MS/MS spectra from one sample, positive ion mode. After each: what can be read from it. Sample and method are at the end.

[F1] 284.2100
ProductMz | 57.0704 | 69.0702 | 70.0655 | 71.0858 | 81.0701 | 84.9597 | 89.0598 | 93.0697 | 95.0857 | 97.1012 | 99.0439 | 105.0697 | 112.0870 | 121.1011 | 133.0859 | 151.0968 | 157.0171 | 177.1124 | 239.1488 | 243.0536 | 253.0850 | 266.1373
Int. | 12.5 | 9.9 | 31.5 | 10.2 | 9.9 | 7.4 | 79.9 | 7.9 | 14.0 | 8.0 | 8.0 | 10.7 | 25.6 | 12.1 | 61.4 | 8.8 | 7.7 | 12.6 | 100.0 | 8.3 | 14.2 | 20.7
Low-mass fragments fit 105.0697 C8H9+, 97.1012 C7H13+, 95.0857 C7H11+, 93.0697 C7H9+, 81.0701 C6H9+, 71.0858 C5H11+, 70.0655 C4H8N+, 69.0702 C5H9+, 57.0704 C4H9+. Often a marker: 70.0655 (proline immonium); isomers are possible. No confident formula. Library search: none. Elutes at 0.7 min.

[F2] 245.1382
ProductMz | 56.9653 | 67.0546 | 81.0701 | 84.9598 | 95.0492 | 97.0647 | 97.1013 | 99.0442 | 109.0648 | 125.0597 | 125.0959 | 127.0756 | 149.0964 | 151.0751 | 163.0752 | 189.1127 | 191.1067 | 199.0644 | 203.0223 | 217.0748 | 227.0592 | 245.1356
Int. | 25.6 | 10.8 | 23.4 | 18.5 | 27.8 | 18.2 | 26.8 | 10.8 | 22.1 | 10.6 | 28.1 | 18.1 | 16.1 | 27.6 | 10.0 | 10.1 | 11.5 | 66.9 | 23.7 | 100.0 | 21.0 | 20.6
Ion formula probably C12H21O5+. This ion alone may not settle the call. Elutes at 0.8 min.
Peak formulas, by exact mass: 67.0546 C5H7+; 81.0701 C6H9+; 95.0492 C6H7O+; 97.0647 C6H9O+; 97.1013 C7H13+; 99.0442 C5H7O2+; 109.0648 C7H9O+; 125.0597 C7H9O2+; 127.0756 C7H11O2+; 151.0751 C9H11O2+ (loss of C3H10O3); 163.0752 C10H11O2+ (loss of C2H10O3); 189.1127 C9H17O4+ (loss of C3H4O); 191.1067 C12H15O2+ (loss of 3 H2O); 245.1356 C12H21O5+ (precursor)

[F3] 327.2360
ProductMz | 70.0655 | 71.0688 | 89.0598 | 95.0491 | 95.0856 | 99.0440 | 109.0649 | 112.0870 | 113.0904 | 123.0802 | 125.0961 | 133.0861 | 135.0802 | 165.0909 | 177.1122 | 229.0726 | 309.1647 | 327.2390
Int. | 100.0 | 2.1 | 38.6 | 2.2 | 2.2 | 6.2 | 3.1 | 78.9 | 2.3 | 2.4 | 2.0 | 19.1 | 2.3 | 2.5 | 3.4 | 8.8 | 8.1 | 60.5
Low-mass fragments fit 89.0598 C4H9O2+, 70.0655 C4H8N+. Often a marker: 89.0598 (polyethylene glycol unit), 70.0655 (proline immonium); isomers are possible. No confident formula. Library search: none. Elutes at 1.8 min.

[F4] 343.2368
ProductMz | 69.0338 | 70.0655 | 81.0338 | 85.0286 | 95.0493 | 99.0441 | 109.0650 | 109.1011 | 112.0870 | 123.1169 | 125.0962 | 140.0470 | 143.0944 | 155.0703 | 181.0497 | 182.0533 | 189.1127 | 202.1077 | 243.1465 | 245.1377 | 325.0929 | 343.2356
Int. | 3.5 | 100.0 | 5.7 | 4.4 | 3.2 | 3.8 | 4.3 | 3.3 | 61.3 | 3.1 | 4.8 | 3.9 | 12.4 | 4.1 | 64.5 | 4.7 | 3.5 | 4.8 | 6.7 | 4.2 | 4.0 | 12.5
Low-mass fragments fit 81.0338 C5H5O+, 70.0655 C4H8N+. Often a marker: 70.0655 (proline immonium); isomers are possible. No confident formula. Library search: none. Elutes at 2.1 min.

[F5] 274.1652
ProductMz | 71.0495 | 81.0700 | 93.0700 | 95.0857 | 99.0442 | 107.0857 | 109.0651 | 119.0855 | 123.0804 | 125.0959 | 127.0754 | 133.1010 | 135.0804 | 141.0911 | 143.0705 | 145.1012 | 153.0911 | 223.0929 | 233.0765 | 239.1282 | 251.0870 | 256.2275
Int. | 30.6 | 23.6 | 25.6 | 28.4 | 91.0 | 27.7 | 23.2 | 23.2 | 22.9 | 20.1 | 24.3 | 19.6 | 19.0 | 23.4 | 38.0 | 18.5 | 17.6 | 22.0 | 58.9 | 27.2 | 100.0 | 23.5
C13H24NO5+; most likely C13H20O5 as [M+NH4]+. No structure assigned. Elutes at 2.7 min.
Peak formulas, by exact mass: 71.0495 C4H7O+; 81.0700 C6H9+; 93.0700 C7H9+; 95.0857 C7H11+; 99.0442 C5H7O2+; 107.0857 C8H11+; 109.0651 C7H9O+; 119.0855 C9H11+; 127.0754 C7H11O2+; 141.0911 C8H13O2+; 143.0705 C7H11O3+; 145.1012 C11H13+; 153.0911 C9H13O2+; 239.1282 C13H19O4+ (loss of H2O + NH3)

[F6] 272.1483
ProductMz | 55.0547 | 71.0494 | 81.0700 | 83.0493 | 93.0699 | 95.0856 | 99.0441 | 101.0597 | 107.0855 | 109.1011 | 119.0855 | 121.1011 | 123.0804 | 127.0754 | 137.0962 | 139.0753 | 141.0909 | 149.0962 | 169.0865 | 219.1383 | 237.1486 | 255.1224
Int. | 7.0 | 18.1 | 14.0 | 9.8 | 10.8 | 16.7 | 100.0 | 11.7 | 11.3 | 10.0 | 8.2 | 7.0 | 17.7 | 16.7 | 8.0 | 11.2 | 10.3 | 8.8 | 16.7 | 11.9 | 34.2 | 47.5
Ion formula probably C13H22NO5+. Elutes at 3.0 min.
Peak formulas, by exact mass: 55.0547 C4H7+; 71.0494 C4H7O+; 81.0700 C6H9+; 83.0493 C5H7O+; 93.0699 C7H9+; 95.0856 C7H11+; 99.0441 C5H7O2+; 101.0597 C5H9O2+; 107.0855 C8H11+; 109.1011 C8H13+; 119.0855 C9H11+; 127.0754 C7H11O2+; 137.0962 C9H13O+; 139.0753 C8H11O2+; 141.0909 C8H13O2+; 169.0865 C9H13O3+; 255.1224 C13H19O5+ (loss of NH3)

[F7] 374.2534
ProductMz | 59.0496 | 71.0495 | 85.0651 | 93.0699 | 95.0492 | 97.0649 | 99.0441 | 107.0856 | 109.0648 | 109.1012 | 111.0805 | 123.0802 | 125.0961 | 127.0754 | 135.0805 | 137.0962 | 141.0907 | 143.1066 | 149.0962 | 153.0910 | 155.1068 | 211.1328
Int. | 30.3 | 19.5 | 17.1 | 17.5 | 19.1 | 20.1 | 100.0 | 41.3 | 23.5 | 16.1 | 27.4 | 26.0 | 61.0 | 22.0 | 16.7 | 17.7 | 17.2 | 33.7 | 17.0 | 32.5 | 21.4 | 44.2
C19H36NO6+; most likely C19H32O6 as [M+NH4]+. No structure assigned. Elutes at 3.1 min.
Peak formulas, by exact mass: 59.0496 C3H7O+; 71.0495 C4H7O+; 85.0651 C5H9O+; 93.0699 C7H9+; 95.0492 C6H7O+; 97.0649 C6H9O+; 99.0441 C5H7O2+; 107.0856 C8H11+; 109.0648 C7H9O+; 109.1012 C8H13+; 111.0805 C7H11O+; 127.0754 C7H11O2+; 137.0962 C9H13O+; 141.0907 C8H13O2+; 143.1066 C8H15O2+; 153.0910 C9H13O2+; 155.1068 C9H15O2+; 211.1328 C12H19O3+

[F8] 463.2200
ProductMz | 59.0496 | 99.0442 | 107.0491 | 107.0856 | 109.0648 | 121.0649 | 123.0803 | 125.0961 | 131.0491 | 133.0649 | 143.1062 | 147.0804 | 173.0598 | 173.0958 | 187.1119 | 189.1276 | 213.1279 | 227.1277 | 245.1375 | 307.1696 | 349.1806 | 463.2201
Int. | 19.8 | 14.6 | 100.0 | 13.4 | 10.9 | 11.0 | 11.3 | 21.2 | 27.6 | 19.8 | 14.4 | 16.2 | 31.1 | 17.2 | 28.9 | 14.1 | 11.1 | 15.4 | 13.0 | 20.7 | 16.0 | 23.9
Low-mass fragments fit 107.0856 C8H11+, 99.0442 C5H7O2+, 59.0496 C3H7O+. No confident formula. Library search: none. Elutes at 3.2 min.

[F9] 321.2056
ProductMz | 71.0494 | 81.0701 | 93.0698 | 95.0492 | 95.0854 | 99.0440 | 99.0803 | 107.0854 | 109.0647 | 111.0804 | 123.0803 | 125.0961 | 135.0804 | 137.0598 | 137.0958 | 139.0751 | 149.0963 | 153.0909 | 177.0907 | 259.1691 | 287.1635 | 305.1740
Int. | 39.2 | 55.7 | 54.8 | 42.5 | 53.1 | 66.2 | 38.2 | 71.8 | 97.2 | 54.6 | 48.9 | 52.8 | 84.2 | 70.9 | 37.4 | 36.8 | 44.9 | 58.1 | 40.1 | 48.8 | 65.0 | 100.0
C19H29O4+; most likely C19H28O4 as [M+H]+. No structure assigned. Elutes at 3.6 min.
Peak formulas, by exact mass: 71.0494 C4H7O+; 81.0701 C6H9+; 93.0698 C7H9+; 95.0492 C6H7O+; 95.0854 C7H11+; 99.0440 C5H7O2+; 99.0803 C6H11O+; 107.0854 C8H11+; 109.0647 C7H9O+; 111.0804 C7H11O+; 137.0598 C8H9O2+; 137.0958 C9H13O+; 139.0751 C8H11O2+; 153.0909 C9H13O2+; 177.0907 C11H13O2+; 259.1691 C17H23O2+ (loss of C2H6O2); 287.1635 C18H23O3+ (loss of CH6O); 305.1740 C18H25O4+ (loss of CH4)

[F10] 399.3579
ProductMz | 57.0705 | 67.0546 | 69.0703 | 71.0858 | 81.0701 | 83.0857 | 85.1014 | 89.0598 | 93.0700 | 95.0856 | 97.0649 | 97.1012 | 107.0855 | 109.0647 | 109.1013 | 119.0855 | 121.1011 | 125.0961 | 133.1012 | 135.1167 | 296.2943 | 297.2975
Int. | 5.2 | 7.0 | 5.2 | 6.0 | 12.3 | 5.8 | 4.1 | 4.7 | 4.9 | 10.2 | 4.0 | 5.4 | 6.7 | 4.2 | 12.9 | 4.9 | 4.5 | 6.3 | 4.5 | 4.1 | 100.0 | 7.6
[M+H]+ of C23H46N2O3; probably pendecamaine, CCCCCCCCCCCCCCCC(=O)NCCC[N+](C)(C)CC(=O)[O-] or a near isomer. Elutes at 5.2 min.
Peak formulas, by exact mass: 57.0705 C4H9+; 67.0546 C5H7+; 69.0703 C5H9+; 71.0858 C5H11+; 81.0701 C6H9+; 83.0857 C6H11+; 85.1014 C6H13+; 93.0700 C7H9+; 95.0856 C7H11+; 97.0649 C6H9O+; 97.1012 C7H13+; 107.0855 C8H11+; 109.0647 C7H9O+; 109.1013 C8H13+; 119.0855 C9H11+; 135.1167 C10H15+; 296.2943 C19H38NO+
Candidates for C23H46N2O3 [M+H]+, with the chance of each: 0.76 pendecamaine, CCCCCCCCCCCCCCCC(=O)NCCC[N+](C)(C)CC(=O)[O-]; 0.24 other

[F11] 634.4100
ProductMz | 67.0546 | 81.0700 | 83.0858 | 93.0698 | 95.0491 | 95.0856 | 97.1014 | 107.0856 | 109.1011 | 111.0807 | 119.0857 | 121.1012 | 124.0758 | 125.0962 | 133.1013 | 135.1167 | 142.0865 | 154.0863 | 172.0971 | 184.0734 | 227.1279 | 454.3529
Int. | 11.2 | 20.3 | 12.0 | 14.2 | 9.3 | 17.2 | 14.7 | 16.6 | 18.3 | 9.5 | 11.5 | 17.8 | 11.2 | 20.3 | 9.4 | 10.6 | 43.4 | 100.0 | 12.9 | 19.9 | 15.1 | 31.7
Low-mass fragments fit 172.0971 C8H14NO3+, 142.0865 C7H12NO2+, 135.1167 C10H15+, 119.0857 C9H11+, 111.0807 C7H11O+, 109.1011 C8H13+, 107.0856 C8H11+, 97.1014 C7H13+, 95.0856 C7H11+, 93.0698 C7H9+, 83.0858 C6H11+, 81.0700 C6H9+, 67.0546 C5H7+. Tentative formulas, best first: C39H56NO6+ (score 0.48, explains 100%). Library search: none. Elutes at 5.2 min.

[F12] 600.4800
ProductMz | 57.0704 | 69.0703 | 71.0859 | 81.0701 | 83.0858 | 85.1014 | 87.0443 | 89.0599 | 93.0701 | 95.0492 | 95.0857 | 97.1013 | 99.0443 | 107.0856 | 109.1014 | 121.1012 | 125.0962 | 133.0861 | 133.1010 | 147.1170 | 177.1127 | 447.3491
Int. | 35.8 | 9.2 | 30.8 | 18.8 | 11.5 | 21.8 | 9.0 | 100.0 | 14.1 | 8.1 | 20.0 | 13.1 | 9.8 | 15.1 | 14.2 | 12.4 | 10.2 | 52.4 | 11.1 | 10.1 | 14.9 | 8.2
Low-mass fragments fit 147.1170 C11H15+, 109.1014 C8H13+, 107.0856 C8H11+, 99.0443 C5H7O2+, 97.1013 C7H13+, 95.0857 C7H11+, 93.0701 C7H9+, 89.0599 C4H9O2+, 87.0443 C4H7O2+, 85.1014 C6H13+, 83.0858 C6H11+, 81.0701 C6H9+, 71.0859 C5H11+, 69.0703 C5H9+, 57.0704 C4H9+. Often a marker: 89.0599 (polyethylene glycol unit); isomers are possible. Tentative formulas, best first: C34H66NO7+ (score 0.32, explains 100%). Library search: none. Elutes at 5.5 min.

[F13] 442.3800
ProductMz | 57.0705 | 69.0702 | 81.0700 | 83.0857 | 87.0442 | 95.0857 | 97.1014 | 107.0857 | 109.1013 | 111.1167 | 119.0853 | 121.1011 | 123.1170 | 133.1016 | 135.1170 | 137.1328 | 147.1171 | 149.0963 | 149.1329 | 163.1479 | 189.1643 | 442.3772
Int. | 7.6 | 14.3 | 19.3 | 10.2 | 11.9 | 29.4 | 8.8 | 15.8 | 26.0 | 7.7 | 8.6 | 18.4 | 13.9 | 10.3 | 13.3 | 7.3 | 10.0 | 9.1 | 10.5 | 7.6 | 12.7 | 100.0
Low-mass fragments fit 163.1479 C12H19+, 149.1329 C11H17+, 147.1171 C11H15+, 137.1328 C10H17+, 135.1170 C10H15+, 123.1170 C9H15+, 119.0853 C9H11+, 111.1167 C8H15+, 109.1013 C8H13+, 107.0857 C8H11+, 97.1014 C7H13+, 95.0857 C7H11+, 87.0442 C4H7O2+, 83.0857 C6H11+, 81.0700 C6H9+, 69.0702 C5H9+, 57.0705 C4H9+. Tentative formulas, best first: C26H53NO2P+ (score 0.23, explains 100%). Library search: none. Elutes at 6.1 min.

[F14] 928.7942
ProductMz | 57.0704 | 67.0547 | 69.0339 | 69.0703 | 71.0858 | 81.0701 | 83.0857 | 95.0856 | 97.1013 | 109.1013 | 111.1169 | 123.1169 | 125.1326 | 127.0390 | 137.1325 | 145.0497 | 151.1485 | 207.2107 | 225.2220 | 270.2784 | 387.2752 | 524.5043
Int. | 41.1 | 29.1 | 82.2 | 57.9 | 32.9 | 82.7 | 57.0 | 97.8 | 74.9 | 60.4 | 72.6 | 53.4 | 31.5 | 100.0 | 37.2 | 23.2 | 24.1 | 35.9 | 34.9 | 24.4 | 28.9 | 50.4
Low-mass fragments fit 151.1485 C11H19+, 137.1325 C10H17+, 125.1326 C9H17+, 123.1169 C9H15+, 111.1169 C8H15+, 109.1013 C8H13+, 97.1013 C7H13+, 95.0856 C7H11+, 83.0857 C6H11+, 81.0701 C6H9+, 71.0858 C5H11+, 69.0703 C5H9+, 69.0339 C4H5O+, 67.0547 C5H7+, 57.0704 C4H9+. No confident formula. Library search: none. Elutes at 6.1 min.

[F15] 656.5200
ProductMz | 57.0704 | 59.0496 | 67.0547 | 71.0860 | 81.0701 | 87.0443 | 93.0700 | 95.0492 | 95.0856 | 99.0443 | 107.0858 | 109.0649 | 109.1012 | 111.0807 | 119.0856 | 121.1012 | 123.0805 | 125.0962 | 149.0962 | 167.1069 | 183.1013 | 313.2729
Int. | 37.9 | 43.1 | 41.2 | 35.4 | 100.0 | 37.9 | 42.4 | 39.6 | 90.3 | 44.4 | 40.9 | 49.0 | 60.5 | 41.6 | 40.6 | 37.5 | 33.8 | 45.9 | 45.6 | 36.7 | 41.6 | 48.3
Low-mass fragments fit 119.0856 C9H11+, 111.0807 C7H11O+, 109.1012 C8H13+, 109.0649 C7H9O+, 107.0858 C8H11+, 99.0443 C5H7O2+, 95.0856 C7H11+, 93.0700 C7H9+, 87.0443 C4H7O2+, 81.0701 C6H9+, 71.0860 C5H11+, 67.0547 C5H7+, 59.0496 C3H7O+, 57.0704 C4H9+. Tentative formulas, best first: C36H70N3O7+ (score 0.30, explains 100%). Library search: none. Elutes at 6.2 min.

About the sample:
Organism: Homo sapiens
Mass spectrometer: Q Exactive
Study design: Metabolomics of human urine, feces and swabs of skin, oral, nasal, anal and vaginal sites from women living along an urbanization gradient, from jungle villages to the city. The design compares rural and urban living within each body site.
Material: anal region
Clinical group: healthy
Extract: ethanol-water (9:1)
Method: C18 positive ESI, Q Exactive
Dataset: Amerindians UrbanizationGradient
Tags: feces, urine, skin, urban
Repository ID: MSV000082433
